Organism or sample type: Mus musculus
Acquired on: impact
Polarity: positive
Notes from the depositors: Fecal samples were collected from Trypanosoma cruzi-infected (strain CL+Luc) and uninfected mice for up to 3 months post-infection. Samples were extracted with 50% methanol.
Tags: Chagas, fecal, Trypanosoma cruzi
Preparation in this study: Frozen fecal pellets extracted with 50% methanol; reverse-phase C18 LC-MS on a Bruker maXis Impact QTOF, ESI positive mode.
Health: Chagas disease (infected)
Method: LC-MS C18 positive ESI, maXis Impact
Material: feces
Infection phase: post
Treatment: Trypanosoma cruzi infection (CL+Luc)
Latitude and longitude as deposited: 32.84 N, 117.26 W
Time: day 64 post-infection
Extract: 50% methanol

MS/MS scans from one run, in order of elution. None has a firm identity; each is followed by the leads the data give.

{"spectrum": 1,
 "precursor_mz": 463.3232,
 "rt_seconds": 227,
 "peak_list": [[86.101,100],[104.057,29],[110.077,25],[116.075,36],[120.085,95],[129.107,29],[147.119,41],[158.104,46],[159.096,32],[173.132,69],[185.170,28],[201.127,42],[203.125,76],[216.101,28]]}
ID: Formula: undetermined. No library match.

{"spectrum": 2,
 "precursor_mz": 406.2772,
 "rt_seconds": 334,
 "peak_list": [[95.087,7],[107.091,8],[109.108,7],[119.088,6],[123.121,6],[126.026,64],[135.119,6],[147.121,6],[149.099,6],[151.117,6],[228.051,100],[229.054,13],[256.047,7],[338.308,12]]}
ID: Formula: undetermined. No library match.

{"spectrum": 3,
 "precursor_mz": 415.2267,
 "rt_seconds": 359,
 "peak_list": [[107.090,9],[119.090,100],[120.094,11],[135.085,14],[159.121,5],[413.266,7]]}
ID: Best ion formula, uncertain: C23H36KO4+. Another ion of the same compound would help confirm this. Much of the strong signal is not assigned to this ion.

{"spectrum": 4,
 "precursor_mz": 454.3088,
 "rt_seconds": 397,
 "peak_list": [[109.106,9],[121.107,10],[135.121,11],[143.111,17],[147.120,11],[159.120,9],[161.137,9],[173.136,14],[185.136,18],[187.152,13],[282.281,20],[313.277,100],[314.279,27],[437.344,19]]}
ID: Formula: undetermined. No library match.

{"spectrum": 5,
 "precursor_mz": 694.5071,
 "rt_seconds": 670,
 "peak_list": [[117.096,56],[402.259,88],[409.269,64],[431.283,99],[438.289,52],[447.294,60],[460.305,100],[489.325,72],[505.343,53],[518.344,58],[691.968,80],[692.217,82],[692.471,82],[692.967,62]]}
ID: Tentative formulas, best first: C36H73NO9P+, score 0.17. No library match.
